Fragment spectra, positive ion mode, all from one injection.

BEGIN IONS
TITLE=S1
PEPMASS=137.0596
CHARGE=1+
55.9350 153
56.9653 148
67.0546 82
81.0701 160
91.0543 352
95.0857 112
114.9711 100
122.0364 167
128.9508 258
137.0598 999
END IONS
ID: C8H9O2+; most likely C8H8O2 as [M+H]+. No structure assigned. Retention time: 33 s.

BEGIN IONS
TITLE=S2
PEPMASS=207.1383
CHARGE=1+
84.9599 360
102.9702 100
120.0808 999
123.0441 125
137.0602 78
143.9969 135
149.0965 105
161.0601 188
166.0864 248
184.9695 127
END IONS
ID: Fragments with one fitting formula: 149.0965 C10H13O+. Retention time: 33 s.

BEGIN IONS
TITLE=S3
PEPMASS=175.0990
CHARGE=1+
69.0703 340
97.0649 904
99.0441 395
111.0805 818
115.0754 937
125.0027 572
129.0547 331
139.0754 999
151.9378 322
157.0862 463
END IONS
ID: Fragments with one fitting formula: 69.0703 C5H9+. Retention time: 34 s.

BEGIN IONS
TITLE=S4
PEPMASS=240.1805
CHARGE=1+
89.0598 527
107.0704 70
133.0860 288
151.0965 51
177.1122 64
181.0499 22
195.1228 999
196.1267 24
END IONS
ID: [M+NH4]+ of C10H22O5, probably 3,6,9,12-Tetraoxatetradecan-1-ol, CCOCCOCCOCCOCCO. Class: Organooxygen compounds. Retention time: 34 s.
Possible structures for C10H22O5 [M+NH4]+ (probability): 3,6,9,12-Tetraoxatetradecan-1-ol, CCOCCOCCOCCOCCO (73%); none of these (27%)
Peak formulas, by exact mass: 89.0598: C4H9O2+; 107.0704: C4H11O3+; 151.0965: C6H15O4+ loss of C4H11NO; 177.1122: C8H17O4+ loss of C2H9NO; 195.1228: C8H19O5+ loss of C2H7N

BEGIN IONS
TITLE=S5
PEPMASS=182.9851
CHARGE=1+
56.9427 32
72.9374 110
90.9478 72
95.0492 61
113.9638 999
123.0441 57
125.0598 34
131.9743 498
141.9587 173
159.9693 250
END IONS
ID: Reads as inorganic or metal-containing ion. Retention time: 34 s.

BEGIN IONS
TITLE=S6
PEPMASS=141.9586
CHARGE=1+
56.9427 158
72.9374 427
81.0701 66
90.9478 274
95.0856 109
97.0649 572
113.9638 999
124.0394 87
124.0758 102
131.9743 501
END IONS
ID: Probably not a sample metabolite as such: iron adduct ion, FeC3H4NO2+. Retention time: 35 s.

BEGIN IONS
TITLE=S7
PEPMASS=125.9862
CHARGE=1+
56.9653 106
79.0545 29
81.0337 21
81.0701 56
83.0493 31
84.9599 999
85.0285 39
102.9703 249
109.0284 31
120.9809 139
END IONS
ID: Probably not a sample metabolite as such: calcium adduct ion, CaC3H4NO2+. Retention time: 35 s.

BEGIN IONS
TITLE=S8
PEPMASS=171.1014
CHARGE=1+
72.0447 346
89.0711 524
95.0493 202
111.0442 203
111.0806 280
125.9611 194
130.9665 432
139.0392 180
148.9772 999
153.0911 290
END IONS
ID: Composition C9H15O3+; not identified further. This scan alone may not settle the call. Retention time: 35 s.

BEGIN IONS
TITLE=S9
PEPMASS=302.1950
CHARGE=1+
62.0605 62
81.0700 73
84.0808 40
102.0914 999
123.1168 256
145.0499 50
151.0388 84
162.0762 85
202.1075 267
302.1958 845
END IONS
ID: [M+H]+ of C15H27NO5; a weak lead is CC1(C)CC(OC(=O)CCC(=O)O)CC(C)(C)N1CCO or something close to it. Retention time: 36 s.
Possible structures for C15H27NO5 [M+H]+ (probability): CC1(C)CC(O)CC(C)(C)N1CCOC(=O)CCC(=O)O (30%); CC1(C)CC(OC(=O)CCC(=O)O)CC(C)(C)N1CCO (30%); none of these (40%)
Peak formulas, by exact mass: 62.0605: C2H8NO+; 81.0700: C6H9+; 84.0808: C5H10N+; 102.0914: C5H12NO+; 123.1168: C9H15+; 145.0499: C6H9O4+; 151.0388: C8H7O3+; 162.0762: C6H12NO4+; 202.1075: C9H16NO4+; 302.1958: C15H28NO5+ (precursor)

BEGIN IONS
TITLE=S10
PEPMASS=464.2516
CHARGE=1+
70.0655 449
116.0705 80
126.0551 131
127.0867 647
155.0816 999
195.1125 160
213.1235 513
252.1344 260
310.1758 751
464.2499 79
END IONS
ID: [M+H]+ of C22H33N5O6; probably NCC(=O)N1CCCC1C(=O)N1CCCC1C(=O)N1CCCC1C(=O)N1CCCC1C(=O)O or a near isomer. Class: Polypeptides. Retention time: 37 s.
Possible structures for C22H33N5O6 [M+H]+ (probability): NCC(=O)N1CCCC1C(=O)N1CCCC1C(=O)N1CCCC1C(=O)N1CCCC1C(=O)O (75%); none of these (25%)
Peak formulas, by exact mass: 70.0655: C4H8N+; 116.0705: C5H10NO2+; 126.0551: C6H8NO2+; 127.0867: C6H11N2O+; 155.0816: C7H11N2O2+; 195.1125: C10H15N2O2+; 213.1235: C10H17N2O3+; 252.1344: C12H18N3O3+; 310.1758: C15H24N3O4+; 464.2499: C22H34N5O6+ (precursor)

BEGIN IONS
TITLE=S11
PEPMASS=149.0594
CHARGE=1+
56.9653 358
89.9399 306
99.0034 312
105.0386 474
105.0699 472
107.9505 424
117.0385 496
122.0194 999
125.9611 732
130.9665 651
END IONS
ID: Best ion formula, uncertain: C9H9O2+. Much of the strong signal is not assigned to this ion. Retention time: 37 s.

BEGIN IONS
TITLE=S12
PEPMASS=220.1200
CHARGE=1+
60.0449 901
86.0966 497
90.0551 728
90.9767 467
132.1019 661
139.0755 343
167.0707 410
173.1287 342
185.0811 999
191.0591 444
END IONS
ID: Fragments with one fitting formula: 90.0551 C3H8NO2+, 86.0966 C5H12N+, 60.0449 C2H6NO+. Possible markers: 86.0966 (leucine or isoleucine immonium). Retention time: 38 s.

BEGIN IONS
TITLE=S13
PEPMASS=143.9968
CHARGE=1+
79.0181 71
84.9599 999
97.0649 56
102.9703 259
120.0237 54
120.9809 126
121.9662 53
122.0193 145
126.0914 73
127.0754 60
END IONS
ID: Reads as inorganic or metal-containing ion. Retention time: 38 s.

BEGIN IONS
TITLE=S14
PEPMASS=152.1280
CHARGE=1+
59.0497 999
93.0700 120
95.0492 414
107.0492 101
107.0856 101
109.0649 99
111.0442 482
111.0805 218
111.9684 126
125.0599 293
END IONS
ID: [M+NH4]+ of C6H14O3; best candidate, uncertain: 2-(2-Ethoxyethoxy)ethanol, CCOCCOCCO. Much of the strong signal is not assigned to this ion. Retention time: 38 s.

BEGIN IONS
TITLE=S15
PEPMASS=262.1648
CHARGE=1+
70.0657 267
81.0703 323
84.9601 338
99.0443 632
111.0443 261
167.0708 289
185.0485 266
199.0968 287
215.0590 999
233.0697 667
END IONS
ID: Best ion formula, uncertain: C12H24NO5+. Retention time: 39 s.

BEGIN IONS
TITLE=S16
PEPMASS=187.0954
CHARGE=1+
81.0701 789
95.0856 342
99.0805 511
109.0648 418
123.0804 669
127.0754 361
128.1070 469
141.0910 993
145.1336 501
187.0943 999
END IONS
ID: Neutral losses: CH2O2 to 141.0910, C2H4O2 to 127.0754. Fragments with one fitting formula: 95.0856 C7H11+, 81.0701 C6H9+. Retention time: 39 s.

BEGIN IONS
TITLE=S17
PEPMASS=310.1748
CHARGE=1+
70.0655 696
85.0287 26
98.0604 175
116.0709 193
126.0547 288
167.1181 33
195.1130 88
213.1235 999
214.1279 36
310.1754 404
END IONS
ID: [M+H]+ of C15H23N3O4; probably Pro-Pro-Pro, O=C(O)C1CCCN1C(=O)C1CCCN1C(=O)C1CCCN1 or a near isomer. Class: Polypeptides. Retention time: 40 s.
Possible structures for C15H23N3O4 [M+H]+ (probability): Pro-Pro-Pro, O=C(O)C1CCCN1C(=O)C1CCCN1C(=O)C1CCCN1 (79%); none of these (21%)
Peak formulas, by exact mass: 70.0655: C4H8N+; 98.0604: C5H8NO+; 116.0709: C5H10NO2+; 126.0547: C6H8NO2+; 195.1130: C10H15N2O2+; 213.1235: C10H17N2O3+ loss of C5H7NO; 310.1754: C15H24N3O4+ (precursor)

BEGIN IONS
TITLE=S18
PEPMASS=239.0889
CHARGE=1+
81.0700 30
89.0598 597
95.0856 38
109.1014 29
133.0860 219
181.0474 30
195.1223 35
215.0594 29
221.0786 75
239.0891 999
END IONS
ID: C10H16NaO5+; most likely C10H16O5 as [M+Na]+. No structure assigned. This scan alone may not settle the call. Retention time: 40 s.
Peak formulas, by exact mass: 81.0700: C6H9+; 89.0598: C4H9O2+; 95.0856: C7H11+; 109.1014: C8H13+; 181.0474: C7H10NaO4+ loss of C3H6O; 221.0786: C10H14NaO4+ loss of H2O; 239.0891: C10H16NaO5+ (precursor)

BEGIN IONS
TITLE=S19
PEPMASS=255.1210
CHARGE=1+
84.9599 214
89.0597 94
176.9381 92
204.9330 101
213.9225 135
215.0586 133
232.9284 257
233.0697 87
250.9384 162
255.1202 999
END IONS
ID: C11H20NaO5+; most likely C11H20O5 as [M+Na]+. No structure assigned. Retention time: 40 s.

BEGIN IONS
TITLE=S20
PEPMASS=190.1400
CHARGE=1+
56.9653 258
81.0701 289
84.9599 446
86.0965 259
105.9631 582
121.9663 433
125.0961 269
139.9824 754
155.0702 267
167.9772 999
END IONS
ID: Unknown. Retention time: 40 s.

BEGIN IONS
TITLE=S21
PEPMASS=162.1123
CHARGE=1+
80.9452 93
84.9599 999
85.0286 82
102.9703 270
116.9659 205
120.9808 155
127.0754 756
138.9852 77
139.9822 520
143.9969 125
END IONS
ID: C7H16NO3+; most likely C7H12O3 as [M+NH4]+. No structure assigned. Much of the strong signal is not assigned to this ion. Retention time: 41 s.

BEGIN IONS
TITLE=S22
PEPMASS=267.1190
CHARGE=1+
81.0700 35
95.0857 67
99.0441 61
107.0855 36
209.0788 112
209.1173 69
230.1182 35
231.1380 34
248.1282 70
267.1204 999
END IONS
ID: Best ion formula, uncertain: C12H20NaO5+. Retention time: 41 s.
Peak formulas, by exact mass: 81.0700: C6H9+; 95.0857: C7H11+; 99.0441: C5H7O2+; 107.0855: C8H11+; 209.0788: C9H14NaO4+ loss of C3H6O; 209.1173: C12H17O3+ loss of H3NaO2; 267.1204: C12H20NaO5+ (precursor)

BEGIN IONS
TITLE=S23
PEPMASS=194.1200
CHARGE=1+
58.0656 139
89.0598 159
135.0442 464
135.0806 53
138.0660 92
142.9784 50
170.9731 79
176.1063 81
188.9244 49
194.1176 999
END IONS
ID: C11H16NO2+; most likely C11H15NO2 as [M+H]+. No structure assigned. Retention time: 42 s.
Peak formulas, by exact mass: 58.0656: C3H8N+; 135.0442: C8H7O2+ loss of C3H9N; 135.0806: C9H11O+ loss of C2H5NO; 176.1063: C11H14NO+ loss of H2O; 194.1176: C11H16NO2+ (precursor)

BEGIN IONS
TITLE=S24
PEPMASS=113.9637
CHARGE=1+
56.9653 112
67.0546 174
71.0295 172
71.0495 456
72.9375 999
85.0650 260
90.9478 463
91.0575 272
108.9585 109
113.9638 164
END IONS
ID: Unassigned. Retention time: 42 s.

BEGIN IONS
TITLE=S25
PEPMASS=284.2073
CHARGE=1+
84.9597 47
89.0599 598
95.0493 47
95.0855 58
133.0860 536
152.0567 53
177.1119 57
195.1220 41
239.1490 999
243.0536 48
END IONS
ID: [M+NH4]+ of C12H26O6; best candidate, uncertain: 3,6,9,12,15-Pentaoxaheptadecan-1-ol, CCOCCOCCOCCOCCOCCO. Class: Organooxygen compounds. Retention time: 43 s.
Possible structures for C12H26O6 [M+NH4]+ (probability): 3,6,9,12,15-Pentaoxaheptadecan-1-ol, CCOCCOCCOCCOCCOCCO (52%); none of these (48%)
Peak formulas, by exact mass: 89.0599: C4H9O2+; 95.0493: C6H7O+; 95.0855: C7H11+; 195.1220: C8H19O5+ loss of C4H11NO; 239.1490: C10H23O6+ loss of C2H7N

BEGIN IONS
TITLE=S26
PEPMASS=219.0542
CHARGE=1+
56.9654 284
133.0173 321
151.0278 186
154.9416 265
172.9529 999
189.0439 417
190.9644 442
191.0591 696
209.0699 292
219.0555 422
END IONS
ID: Probably not a sample metabolite as such: calcium adduct ion, CaC7H15O5+. Retention time: 43 s.

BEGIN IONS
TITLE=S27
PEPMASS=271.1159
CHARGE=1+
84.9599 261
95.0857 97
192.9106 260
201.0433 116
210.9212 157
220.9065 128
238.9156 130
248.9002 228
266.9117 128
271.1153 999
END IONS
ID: Best ion formula, uncertain: C11H20NaO6+. Much of the strong signal is not assigned to this ion. Retention time: 43 s.

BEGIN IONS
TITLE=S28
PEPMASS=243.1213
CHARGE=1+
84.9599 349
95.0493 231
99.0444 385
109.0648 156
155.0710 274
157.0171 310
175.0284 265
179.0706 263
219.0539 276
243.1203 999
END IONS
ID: Fragments with one fitting formula: 99.0444 C5H7O2+. Retention time: 43 s.

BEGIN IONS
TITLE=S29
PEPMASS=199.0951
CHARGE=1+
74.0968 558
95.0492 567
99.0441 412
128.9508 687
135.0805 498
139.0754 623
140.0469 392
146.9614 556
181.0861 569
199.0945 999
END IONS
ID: Neutral losses: C2H4O2 to 139.0754. Retention time: 44 s.

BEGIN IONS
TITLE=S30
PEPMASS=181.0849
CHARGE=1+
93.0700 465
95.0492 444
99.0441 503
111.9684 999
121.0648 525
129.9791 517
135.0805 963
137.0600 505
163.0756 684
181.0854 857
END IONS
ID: C10H13O3+; most likely C10H12O3 as [M+H]+. No structure assigned. Retention time: 45 s.
Peak formulas, by exact mass: 93.0700: C7H9+ loss of C3H4O3; 95.0492: C6H7O+ loss of C4H6O2; 99.0441: C5H7O2+ loss of C5H6O; 121.0648: C8H9O+ loss of C2H4O2; 135.0805: C9H11O+ loss of CH2O2; 137.0600: C8H9O2+ loss of C2H4O; 163.0756: C10H11O2+ loss of H2O; 181.0854: C10H13O3+ (precursor)

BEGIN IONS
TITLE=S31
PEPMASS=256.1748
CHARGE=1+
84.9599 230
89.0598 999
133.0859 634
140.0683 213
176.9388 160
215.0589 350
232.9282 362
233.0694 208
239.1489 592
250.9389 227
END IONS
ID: [M+NH4]+ of C10H22O6; best candidate, uncertain: pentaethylene glycol, OCCOCCOCCOCCOCCO. Class: Organooxygen compounds. Retention time: 45 s.
Possible structures for C10H22O6 [M+NH4]+ (probability): pentaethylene glycol, OCCOCCOCCOCCOCCO (53%); none of these (47%)
Peak formulas, by exact mass: 89.0598: C4H9O2+; 239.1489: C10H23O6+ loss of NH3

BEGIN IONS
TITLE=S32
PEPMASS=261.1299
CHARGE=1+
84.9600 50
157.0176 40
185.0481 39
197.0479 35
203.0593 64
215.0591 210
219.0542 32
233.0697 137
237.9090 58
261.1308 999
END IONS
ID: Best ion formula, uncertain: C10H22NaO6+. This ion alone may not settle the call. Retention time: 47 s.

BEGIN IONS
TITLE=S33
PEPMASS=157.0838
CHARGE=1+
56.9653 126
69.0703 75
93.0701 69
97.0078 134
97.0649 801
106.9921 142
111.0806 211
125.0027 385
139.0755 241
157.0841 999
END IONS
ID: Best ion formula, uncertain: C6H14NaO3+. This scan alone may not settle the call. Retention time: 47 s.

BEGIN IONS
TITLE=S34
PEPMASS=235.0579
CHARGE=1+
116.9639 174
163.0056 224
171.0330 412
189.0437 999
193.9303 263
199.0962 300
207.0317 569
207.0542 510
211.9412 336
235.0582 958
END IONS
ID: Best ion formula, uncertain: C10H12NaO5+. This scan alone may not settle the call. Much of the strong signal is not assigned to this ion. Retention time: 48 s.

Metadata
Sample origin: Homo sapiens
Mass spectrometer: Q Exactive
Study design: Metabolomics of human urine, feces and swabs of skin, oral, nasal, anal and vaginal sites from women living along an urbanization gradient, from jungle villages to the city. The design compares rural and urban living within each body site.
Clinical group: healthy
Method: C18 positive ESI, Q Exactive
Extract: ethanol-water (9:1)
Material: oral cavity
Project: Amerindians UrbanizationGradient
